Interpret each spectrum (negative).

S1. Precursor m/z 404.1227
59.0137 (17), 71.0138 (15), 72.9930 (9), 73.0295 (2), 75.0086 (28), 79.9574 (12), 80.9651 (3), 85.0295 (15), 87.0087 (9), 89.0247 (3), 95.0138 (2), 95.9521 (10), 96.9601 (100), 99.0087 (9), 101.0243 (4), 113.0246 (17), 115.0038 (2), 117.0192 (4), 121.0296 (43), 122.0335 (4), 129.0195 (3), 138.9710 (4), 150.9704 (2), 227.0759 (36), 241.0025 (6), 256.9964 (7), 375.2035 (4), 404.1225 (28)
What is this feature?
Fragments with one fitting formula: 113.0246 C5H5O3-, 99.0087 C4H3O3-, 87.0087 C3H3O3-, 85.0295 C4H5O2-, 75.0086 C2H3O3-, 72.9930 C2HO3-, 71.0138 C3H3O2-, 59.0137 C2H3O2-. Formula: undetermined. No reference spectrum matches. CE 27.5.

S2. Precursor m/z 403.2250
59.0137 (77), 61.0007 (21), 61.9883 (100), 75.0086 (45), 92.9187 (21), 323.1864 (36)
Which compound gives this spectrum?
Fragments with one fitting formula: 75.0086 C2H3O3-, 59.0137 C2H3O2-. Ranked ion formulas (unconfirmed): C22H31N2O5- (score 0.14, explains 78%). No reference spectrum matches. CE 27.5.

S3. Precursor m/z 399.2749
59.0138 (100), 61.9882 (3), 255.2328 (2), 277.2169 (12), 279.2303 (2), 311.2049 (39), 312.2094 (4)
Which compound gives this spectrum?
Likely formula C22H40O6 ([M-H]-, ion C22H39O6-). CE 27.5.
Peaks:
- 59.0138 C2H3O2-

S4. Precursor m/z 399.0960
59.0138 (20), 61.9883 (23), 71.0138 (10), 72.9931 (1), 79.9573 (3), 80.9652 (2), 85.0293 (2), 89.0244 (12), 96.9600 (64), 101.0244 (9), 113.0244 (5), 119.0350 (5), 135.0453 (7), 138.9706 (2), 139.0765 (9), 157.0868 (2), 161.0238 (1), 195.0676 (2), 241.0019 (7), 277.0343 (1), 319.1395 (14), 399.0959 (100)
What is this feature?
Precursor loses SO3 to 319.1395. Fragments with one fitting formula: 119.0350 C4H7O4-, 113.0244 C5H5O3-, 101.0244 C4H5O3-, 89.0244 C3H5O3-, 71.0138 C3H3O2-, 59.0138 C2H3O2-. Formula: undetermined. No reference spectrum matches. CE 27.5.

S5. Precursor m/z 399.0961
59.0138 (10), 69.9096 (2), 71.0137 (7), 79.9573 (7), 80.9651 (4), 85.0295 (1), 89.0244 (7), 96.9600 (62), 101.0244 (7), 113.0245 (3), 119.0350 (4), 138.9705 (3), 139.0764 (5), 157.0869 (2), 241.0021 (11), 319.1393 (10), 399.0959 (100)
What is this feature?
Precursor loses SO3 to 319.1393. Fragments with one fitting formula: 119.0350 C4H7O4-, 101.0244 C4H5O3-, 89.0244 C3H5O3-, 71.0137 C3H3O2-, 59.0138 C2H3O2-. Formula: undetermined. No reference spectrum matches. CE 27.5.

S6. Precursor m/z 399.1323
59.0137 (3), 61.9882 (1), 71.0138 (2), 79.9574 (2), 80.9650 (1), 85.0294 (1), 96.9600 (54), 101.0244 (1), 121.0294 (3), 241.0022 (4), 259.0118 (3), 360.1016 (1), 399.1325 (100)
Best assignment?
Fragments with one fitting formula: 121.0294 C7H5O2-, 59.0137 C2H3O2-. Formula: undetermined. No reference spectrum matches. CE 27.5.

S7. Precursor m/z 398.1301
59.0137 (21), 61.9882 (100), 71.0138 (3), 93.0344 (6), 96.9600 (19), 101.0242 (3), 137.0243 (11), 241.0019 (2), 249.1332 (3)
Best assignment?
Fragments with one fitting formula: 137.0243 C7H5O3-, 93.0344 C6H5O-, 59.0137 C2H3O2-. Formula: undetermined. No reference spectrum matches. CE 27.5.

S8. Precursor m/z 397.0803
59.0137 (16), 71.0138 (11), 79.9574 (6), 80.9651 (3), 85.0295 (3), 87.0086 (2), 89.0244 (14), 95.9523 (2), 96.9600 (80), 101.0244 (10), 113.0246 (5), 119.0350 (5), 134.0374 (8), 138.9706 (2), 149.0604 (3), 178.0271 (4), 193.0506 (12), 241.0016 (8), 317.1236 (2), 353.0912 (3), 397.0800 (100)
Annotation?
Fragments with one fitting formula: 113.0246 C5H5O3-, 101.0244 C4H5O3-, 89.0244 C3H5O3-, 71.0138 C3H3O2-, 59.0137 C2H3O2-. Ranked ion formulas (unconfirmed): C14H21O11S- (score 0.18, explains 89%). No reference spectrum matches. CE 27.5.

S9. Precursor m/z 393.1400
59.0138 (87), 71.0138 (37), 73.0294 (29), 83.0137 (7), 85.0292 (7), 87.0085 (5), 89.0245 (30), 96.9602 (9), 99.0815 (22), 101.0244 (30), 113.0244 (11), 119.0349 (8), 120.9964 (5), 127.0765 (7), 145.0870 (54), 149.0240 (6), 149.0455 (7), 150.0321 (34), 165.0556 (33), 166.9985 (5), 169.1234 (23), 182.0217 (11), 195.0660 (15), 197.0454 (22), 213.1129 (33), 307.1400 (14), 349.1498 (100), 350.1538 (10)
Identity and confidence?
Likely formula C16H26O11 ([M-H]-, ion C16H25O11-). CE 27.5.
Peaks:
- 59.0138 C2H3O2-
- 71.0138 C3H3O2-
- 73.0294 C3H5O2-
- 83.0137 C4H3O2-
- 85.0292 C4H5O2-
- 87.0085 C3H3O3-
- 89.0245 C3H5O3-
- 99.0815 C6H11O-
- 101.0244 C4H5O3-
- 113.0244 C5H5O3-
- 119.0349 C4H7O4-
- 127.0765 C7H11O2-
- 145.0870 C7H13O3-
- 149.0240 C8H5O3-
- 149.0455 C5H9O5-
- 150.0321 C8H6O3-•
- 165.0556 C9H9O3-
- 169.1234 C10H17O2-
- 182.0217 C8H6O5-•
- 195.0660 C10H11O4-
- 197.0454 C9H9O5-
- 213.1129 C11H17O4-
- 307.1400 C13H23O8- loss of C3H2O3

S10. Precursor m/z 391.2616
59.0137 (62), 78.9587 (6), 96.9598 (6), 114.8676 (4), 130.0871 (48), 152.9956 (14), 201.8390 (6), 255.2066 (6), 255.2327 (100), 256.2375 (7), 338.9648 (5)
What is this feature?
Fragments with one fitting formula: 59.0137 C2H3O2-. Ranked ion formulas (unconfirmed): C22H35N2O4- (score 0.09, explains 55%). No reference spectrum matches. CE 27.5.

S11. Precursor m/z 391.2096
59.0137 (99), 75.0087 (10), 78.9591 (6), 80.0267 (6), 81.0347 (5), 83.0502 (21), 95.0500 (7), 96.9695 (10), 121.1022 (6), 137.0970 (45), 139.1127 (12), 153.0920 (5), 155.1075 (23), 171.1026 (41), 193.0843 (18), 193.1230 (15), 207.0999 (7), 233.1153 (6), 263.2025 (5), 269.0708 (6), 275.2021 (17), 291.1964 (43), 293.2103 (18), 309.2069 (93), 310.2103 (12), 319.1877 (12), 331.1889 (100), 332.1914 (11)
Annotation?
Precursor loses C2H4O2 to 331.1889. Fragments with one fitting formula: 171.1026 C9H15O3-, 139.1127 C9H15O-, 137.0970 C9H13O-, 121.1022 C9H13-, 95.0500 C6H7O-, 83.0502 C5H7O-, 75.0087 C2H3O3-, 59.0137 C2H3O2-. Formula: undetermined. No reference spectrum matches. CE 27.5.

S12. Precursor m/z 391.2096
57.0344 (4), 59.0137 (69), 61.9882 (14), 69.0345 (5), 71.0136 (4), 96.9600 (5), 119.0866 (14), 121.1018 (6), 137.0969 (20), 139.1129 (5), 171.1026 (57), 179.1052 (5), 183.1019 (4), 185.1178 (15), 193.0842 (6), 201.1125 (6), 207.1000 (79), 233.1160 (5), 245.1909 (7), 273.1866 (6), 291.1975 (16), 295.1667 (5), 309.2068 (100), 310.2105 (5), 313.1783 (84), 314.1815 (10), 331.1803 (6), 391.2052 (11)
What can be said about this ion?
Fragments with one fitting formula: 171.1026 C9H15O3-, 139.1129 C9H15O-, 119.0866 C9H11-, 59.0137 C2H3O2-. Formula: undetermined. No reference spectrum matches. CE 27.5.

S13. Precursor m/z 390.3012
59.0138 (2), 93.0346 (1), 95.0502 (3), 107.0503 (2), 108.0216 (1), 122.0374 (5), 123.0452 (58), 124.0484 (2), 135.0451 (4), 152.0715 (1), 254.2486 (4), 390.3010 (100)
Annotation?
Likely N-hexadecanoyl-dopamine, CCCCCCCCCCCCCCCC(=O)NCCc1ccc(O)c(O)c1 or a close isomer (C24H41NO3, [M-H]-). Likely class: Phenols. CE 27.5.
Possible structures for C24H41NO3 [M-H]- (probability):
- N-hexadecanoyl-dopamine, CCCCCCCCCCCCCCCC(=O)NCCc1ccc(O)c(O)c1 0.88
- other 0.12
Peaks:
- 59.0138 C2H3O2-
- 95.0502 C6H7O-
- 123.0452 C7H7O2-
- 135.0451 C8H7O2-
- 254.2486 C16H32NO-
- 390.3010 C24H40NO3- precursor

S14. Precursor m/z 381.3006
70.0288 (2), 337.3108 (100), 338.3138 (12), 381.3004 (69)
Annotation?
Likely formula C23H42O4 ([M-H]-, ion C23H41O4-). CE 27.5.

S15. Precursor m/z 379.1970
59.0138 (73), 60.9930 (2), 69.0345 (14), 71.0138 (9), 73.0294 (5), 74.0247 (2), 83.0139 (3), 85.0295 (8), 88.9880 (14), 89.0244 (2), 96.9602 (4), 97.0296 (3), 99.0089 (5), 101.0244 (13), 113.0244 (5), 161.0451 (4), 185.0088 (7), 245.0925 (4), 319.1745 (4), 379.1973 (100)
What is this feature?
Likely formula C17H32O9 ([M-H]-, ion C17H31O9-). CE 27.5.
Possible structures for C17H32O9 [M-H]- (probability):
- CC(CCCCCCC(O)CC(=O)O)OC1OC(CO)C(O)C(O)C1O (in silico) 0.06
- O=C(O)CC(O)CCCCCCCCOC1OC(CO)C(O)C(O)C1O (in silico) 0.04
- other 0.90
Peaks:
- 59.0138 C2H3O2-
- 69.0345 C4H5O-
- 71.0138 C3H3O2-
- 73.0294 C3H5O2-
- 85.0295 C4H5O2-
- 88.9880 C2HO4-
- 99.0089 C4H3O3-
- 101.0244 C4H5O3-
- 113.0244 C5H5O3-
- 161.0451 C6H9O5-
- 185.0088 C7H5O6-
- 379.1973 C17H31O9- precursor

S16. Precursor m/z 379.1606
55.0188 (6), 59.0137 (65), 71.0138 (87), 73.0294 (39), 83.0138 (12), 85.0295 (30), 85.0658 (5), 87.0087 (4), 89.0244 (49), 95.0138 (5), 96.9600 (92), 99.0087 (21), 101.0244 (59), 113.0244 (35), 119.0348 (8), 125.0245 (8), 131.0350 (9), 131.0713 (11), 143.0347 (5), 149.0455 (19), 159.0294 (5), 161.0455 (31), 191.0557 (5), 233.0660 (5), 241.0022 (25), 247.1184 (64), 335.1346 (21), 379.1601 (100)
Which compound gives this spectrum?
Likely formula C16H28O10 ([M-H]-, ion C16H27O10-). Likely class: Fatty Acyls. CE 27.5.
Peaks:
- 55.0188 C3H3O-
- 59.0137 C2H3O2-
- 71.0138 C3H3O2-
- 73.0294 C3H5O2-
- 83.0138 C4H3O2-
- 85.0295 C4H5O2-
- 85.0658 C5H9O-
- 87.0087 C3H3O3-
- 89.0244 C3H5O3-
- 95.0138 C5H3O2-
- 99.0087 C4H3O3-
- 101.0244 C4H5O3-
- 113.0244 C5H5O3-
- 119.0348 C4H7O4-
- 125.0245 C6H5O3-
- 131.0350 C5H7O4-
- 131.0713 C6H11O3-
- 143.0347 C6H7O4-
- 149.0455 C5H9O5-
- 159.0294 C6H7O5-
- 161.0455 C6H9O5-
- 191.0557 C7H11O6-
- 247.1184 C11H19O6-
- 335.1346 C14H23O9- loss of C2H4O
- 379.1601 C16H27O10- precursor

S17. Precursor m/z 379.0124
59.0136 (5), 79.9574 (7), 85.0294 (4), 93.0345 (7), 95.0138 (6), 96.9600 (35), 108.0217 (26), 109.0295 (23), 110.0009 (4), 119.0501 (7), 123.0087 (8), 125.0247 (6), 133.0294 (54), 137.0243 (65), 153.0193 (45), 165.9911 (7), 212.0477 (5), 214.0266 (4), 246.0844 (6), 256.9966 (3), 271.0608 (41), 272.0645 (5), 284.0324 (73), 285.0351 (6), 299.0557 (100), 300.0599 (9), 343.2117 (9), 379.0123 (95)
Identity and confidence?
Best ion formula, uncertain: C16H11O9S-. CE 27.5.
Peaks:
- 59.0136 C2H3O2-
- 85.0294 C4H5O2-
- 93.0345 C6H5O-
- 95.0138 C5H3O2-
- 96.9600 HO4S-
- 108.0217 C6H4O2-•
- 109.0295 C6H5O2-
- 119.0501 C8H7O-
- 125.0247 C6H5O3-
- 133.0294 C8H5O2-
- 137.0243 C7H5O3-
- 153.0193 C7H5O4-
- 271.0608 C15H11O5-
- 284.0324 C15H8O6-•
- 299.0557 C16H11O6- loss of SO3
- 379.0123 C16H11O9S- precursor

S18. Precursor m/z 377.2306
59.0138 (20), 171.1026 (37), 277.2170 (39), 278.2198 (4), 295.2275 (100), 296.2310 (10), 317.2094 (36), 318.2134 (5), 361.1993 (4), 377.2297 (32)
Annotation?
Precursor loses C2H4O2 to 317.2094. Fragments with one fitting formula: 171.1026 C9H15O3-, 59.0138 C2H3O2-. Formula: undetermined. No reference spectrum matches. CE 27.5.

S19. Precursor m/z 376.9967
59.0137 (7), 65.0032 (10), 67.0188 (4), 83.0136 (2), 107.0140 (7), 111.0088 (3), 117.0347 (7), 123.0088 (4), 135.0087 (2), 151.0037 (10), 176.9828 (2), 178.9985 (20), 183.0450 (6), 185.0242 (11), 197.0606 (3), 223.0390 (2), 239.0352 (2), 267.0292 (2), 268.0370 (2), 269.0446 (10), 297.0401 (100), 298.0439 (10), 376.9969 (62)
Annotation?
Precursor loses SO3 to 297.0401. Fragments with one fitting formula: 59.0137 C2H3O2-. Formula: undetermined. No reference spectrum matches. CE 27.5.

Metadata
Organism listed for the study: Bassia scoparia
Mass spectrometer: Q Exactive
Data set: Reference metabolome of Bassia scoparia, several tissues, redundant spectra removed
